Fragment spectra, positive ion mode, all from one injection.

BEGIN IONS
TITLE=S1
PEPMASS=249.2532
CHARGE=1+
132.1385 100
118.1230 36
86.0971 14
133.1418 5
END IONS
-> Small ions: 132.1385 C7H18NO+, 118.1230 C6H16NO+. Formula: undetermined. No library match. Retention 13.3 min.

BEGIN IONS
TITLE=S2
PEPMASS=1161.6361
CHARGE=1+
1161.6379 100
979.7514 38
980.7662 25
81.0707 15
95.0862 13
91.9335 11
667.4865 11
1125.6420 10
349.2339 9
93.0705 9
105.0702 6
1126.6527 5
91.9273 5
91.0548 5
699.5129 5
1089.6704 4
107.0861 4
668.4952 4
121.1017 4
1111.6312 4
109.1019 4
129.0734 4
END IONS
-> Small ions: 121.1017 C9H13+, 109.1019 C8H13+, 107.0861 C8H11+, 105.0702 C8H9+, 95.0862 C7H11+, 93.0705 C7H9+, 91.0548 C7H7+, 81.0707 C6H9+. Formula: undetermined. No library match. Retention 14.0 min.

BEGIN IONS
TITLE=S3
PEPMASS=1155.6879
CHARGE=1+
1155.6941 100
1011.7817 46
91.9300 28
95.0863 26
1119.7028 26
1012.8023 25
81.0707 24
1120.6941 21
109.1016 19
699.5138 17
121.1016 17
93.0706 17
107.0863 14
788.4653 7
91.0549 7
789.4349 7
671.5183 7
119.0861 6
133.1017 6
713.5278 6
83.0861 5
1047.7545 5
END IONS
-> Small ions: 133.1017 C10H13+, 121.1016 C9H13+, 119.0861 C9H11+, 109.1016 C8H13+, 107.0863 C8H11+, 95.0863 C7H11+, 93.0706 C7H9+, 91.0549 C7H7+, 83.0861 C6H11+, 81.0707 C6H9+. Formula: undetermined. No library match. Retention 13.7 min.

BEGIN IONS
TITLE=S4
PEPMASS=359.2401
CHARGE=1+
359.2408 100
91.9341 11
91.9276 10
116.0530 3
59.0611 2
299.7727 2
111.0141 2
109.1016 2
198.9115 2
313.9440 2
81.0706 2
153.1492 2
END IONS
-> The ion is C17H36NaO6+. Another ion of the same compound would help confirm this. Retention 14.1 min.

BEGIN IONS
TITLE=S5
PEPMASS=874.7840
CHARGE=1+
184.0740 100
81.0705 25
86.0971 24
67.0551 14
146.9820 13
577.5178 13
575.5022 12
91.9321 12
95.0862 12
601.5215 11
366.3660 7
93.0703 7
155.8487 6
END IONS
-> Small ions: 95.0862 C7H11+, 93.0703 C7H9+, 86.0971 C5H12N+, 81.0705 C6H9+, 67.0551 C5H7+. Formula: undetermined. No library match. Retention 12.9 min.

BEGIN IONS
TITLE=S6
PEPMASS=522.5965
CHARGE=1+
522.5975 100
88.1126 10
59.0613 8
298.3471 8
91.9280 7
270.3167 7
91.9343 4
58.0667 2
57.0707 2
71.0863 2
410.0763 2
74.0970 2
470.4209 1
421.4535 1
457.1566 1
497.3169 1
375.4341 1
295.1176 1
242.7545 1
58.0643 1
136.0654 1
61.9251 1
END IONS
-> The ion is C36H76N+. Retention 12.8 min.

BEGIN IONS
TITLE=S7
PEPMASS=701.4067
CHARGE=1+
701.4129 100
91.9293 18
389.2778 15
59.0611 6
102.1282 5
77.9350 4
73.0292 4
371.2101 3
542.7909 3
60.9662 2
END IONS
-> Small ions: 102.1282 C6H16N+, 73.0292 C3H5O2+, 59.0611 C2H7N2+. Formula: undetermined. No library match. Retention 13.1 min.

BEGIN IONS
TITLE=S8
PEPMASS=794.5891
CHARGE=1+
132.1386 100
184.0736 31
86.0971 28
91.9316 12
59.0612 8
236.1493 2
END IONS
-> Small ions: 132.1386 C7H18NO+, 86.0971 C5H12N+, 59.0612 C2H7N2+. Formula: undetermined. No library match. Retention 13.7 min.

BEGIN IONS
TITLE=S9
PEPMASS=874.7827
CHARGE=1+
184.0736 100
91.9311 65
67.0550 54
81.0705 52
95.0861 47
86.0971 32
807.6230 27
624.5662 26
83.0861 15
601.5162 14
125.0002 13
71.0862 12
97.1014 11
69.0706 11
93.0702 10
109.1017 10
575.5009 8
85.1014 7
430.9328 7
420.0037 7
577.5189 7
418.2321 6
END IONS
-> Small ions: 109.1017 C8H13+, 97.1014 C7H13+, 95.0861 C7H11+, 93.0702 C7H9+, 86.0971 C5H12N+, 85.1014 C6H13+, 83.0861 C6H11+, 81.0705 C6H9+, 71.0862 C5H11+, 69.0706 C5H9+, 67.0550 C5H7+. Formula: undetermined. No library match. Retention 13.6 min.

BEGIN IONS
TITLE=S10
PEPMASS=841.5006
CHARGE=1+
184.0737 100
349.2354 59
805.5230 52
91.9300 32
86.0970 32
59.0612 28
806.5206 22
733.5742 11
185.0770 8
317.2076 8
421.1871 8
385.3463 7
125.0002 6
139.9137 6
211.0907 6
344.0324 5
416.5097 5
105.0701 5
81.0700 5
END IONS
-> Mass differences fit HCl to 805.5230. Small ions: 86.0970 C5H12N+, 59.0612 C2H7N2+. Formula: undetermined. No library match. Retention 13.6 min.

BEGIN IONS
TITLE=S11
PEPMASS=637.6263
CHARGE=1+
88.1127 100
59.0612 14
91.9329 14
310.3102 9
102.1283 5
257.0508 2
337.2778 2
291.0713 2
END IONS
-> Candidate ion formulas, none certain: C40H81N2O3+, score 0.69. Top candidate: [M+H]+ of C40H80N2O3. If C40H81N2O3+: fragments: 310.3102 C20H40NO+, 102.1283 C6H16N+, 88.1127 C5H14N+, 59.0612 C2H7N2+. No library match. Retention 13.7 min.

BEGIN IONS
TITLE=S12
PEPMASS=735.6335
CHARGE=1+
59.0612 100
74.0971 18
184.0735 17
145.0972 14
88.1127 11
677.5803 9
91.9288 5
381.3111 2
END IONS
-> Small ions: 145.0972 C6H13N2O2+, 88.1127 C5H14N+, 74.0971 C4H12N+, 59.0612 C2H7N2+. Formula: undetermined. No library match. Retention 13.6 min.

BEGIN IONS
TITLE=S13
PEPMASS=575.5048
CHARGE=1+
575.5039 100 precursor
95.0861 46 C7H11+
59.0613 43
67.0550 40 C5H7+
81.0707 38 C6H9+
71.0863 23 C5H11+
109.1017 18 C8H13+
57.0708 18 C4H9+
73.0290 17 C3H5O2+
93.0703 9 C7H9+
69.0707 8 C5H9+
85.1020 8 C6H13+
83.0861 7 C6H11+
123.1171 7 C9H15+
283.2636 7 C18H35O2+
55.0550 6 C4H7+
102.1280 6
119.0857 5 C9H11+
444.7955 5
196.2487 5
107.9937 4
410.4665 4
END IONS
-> C37H67O4+; most likely C37H68O5 as [M+H-H2O]+. No structure assigned. Likely class: Glycerolipids. Retention 13.5 min.

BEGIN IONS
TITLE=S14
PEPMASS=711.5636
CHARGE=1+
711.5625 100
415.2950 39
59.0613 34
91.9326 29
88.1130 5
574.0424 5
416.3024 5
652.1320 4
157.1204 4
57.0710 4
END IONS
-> Small ions: 88.1130 C5H14N+, 59.0613 C2H7N2+, 57.0710 C4H9+. Formula: undetermined. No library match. Retention 13.3 min.

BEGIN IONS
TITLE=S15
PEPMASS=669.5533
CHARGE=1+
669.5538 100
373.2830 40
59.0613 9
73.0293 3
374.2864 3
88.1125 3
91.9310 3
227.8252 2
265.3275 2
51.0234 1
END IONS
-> Small ions: 88.1125 C5H14N+, 73.0293 C3H5O2+, 59.0613 C2H7N2+. Formula: undetermined. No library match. Retention 13.5 min.

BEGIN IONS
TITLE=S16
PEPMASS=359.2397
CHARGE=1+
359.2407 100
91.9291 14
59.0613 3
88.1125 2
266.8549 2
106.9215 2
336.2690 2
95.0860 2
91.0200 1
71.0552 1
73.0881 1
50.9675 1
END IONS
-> The ion is C17H36NaO6+. Another ion of the same compound would help confirm this. Retention 13.6 min.

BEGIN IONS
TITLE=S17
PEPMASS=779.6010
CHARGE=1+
116.1437 100 C7H18N+
146.9819 33
86.0970 30 C5H12N+
779.6038 26 precursor
184.0735 20
596.5412 18
118.1231 18 C6H16NO+
104.1076 11 C5H14NO+
720.5345 11 C40H76NNaO6P+ (loss of C3H9N)
117.1470 9
74.0971 9 C4H12N+
91.9316 6
81.0706 5 C6H9+
95.0861 5 C7H11+
597.5459 3
59.0613 2
71.0737 2
102.1283 2
721.4698 2
END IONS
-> Tentatively the lipid SM 38:2;O2 (C43H85N2O6P, [M+Na]+). Retention 13.0 min.

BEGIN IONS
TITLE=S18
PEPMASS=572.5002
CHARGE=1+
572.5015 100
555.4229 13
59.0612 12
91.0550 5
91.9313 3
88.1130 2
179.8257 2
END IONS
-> Small ions: 91.0550 C7H7+, 88.1130 C5H14N+, 59.0612 C2H7N2+. Formula: undetermined. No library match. Retention 13.7 min.

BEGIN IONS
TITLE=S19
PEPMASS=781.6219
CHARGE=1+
184.0737 100 C5H15NO4P+
118.1230 74 C6H16NO+
86.0971 52 C5H12N+
146.9820 43
781.6220 40 precursor
598.5544 36
722.5458 22 C42H77NO6P+ (loss of C3H9N)
59.0611 17 C2H7N2+
104.1076 16 C5H14NO+
599.5524 14
116.1439 13 C7H18N+
91.9295 13
125.0000 5
60.0818 5 C3H10N+
119.1265 5
81.0708 4 C6H9+
69.0706 4 C5H9+
88.1124 4
102.1285 3
95.0856 3
72.0816 3
723.5469 3
END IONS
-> Tentatively the lipid SM 40:4;O2 (C45H85N2O6P, [M+H]+). Retention 13.5 min.

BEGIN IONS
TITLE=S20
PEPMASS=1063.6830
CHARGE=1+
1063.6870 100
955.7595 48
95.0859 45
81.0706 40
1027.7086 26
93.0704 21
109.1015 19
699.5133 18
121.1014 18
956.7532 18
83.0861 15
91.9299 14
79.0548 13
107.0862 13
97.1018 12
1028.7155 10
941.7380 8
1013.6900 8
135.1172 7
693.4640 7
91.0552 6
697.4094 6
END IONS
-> Mass differences fit HCl to 1027.7086. Small ions: 135.1172 C10H15+, 121.1014 C9H13+, 109.1015 C8H13+, 107.0862 C8H11+, 97.1018 C7H13+, 95.0859 C7H11+, 93.0704 C7H9+, 91.0552 C7H7+, 83.0861 C6H11+, 81.0706 C6H9+, 79.0548 C6H7+. Formula: undetermined. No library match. Retention 14.1 min.

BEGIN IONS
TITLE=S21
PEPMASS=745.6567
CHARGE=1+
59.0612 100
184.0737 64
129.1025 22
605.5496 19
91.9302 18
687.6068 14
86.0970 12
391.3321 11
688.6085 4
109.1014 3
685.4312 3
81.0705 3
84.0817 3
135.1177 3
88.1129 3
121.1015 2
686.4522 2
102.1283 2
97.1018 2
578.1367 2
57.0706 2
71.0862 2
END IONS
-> Small ions: 86.0970 C5H12N+, 59.0612 C2H7N2+. Formula: undetermined. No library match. Retention 13.6 min.

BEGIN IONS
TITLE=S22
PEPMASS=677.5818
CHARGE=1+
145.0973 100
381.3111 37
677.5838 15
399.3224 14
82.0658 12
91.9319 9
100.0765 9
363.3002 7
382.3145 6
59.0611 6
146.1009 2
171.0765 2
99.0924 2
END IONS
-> Small ions: 145.0973 C6H13N2O2+, 82.0658 C5H8N+, 59.0611 C2H7N2+. Candidate ion formulas, none certain: C41H77N2O5+, score 0.15. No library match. Retention 13.3 min.

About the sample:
Species: Homo sapiens
Mass spectrometer: Q-Exactive
Preparation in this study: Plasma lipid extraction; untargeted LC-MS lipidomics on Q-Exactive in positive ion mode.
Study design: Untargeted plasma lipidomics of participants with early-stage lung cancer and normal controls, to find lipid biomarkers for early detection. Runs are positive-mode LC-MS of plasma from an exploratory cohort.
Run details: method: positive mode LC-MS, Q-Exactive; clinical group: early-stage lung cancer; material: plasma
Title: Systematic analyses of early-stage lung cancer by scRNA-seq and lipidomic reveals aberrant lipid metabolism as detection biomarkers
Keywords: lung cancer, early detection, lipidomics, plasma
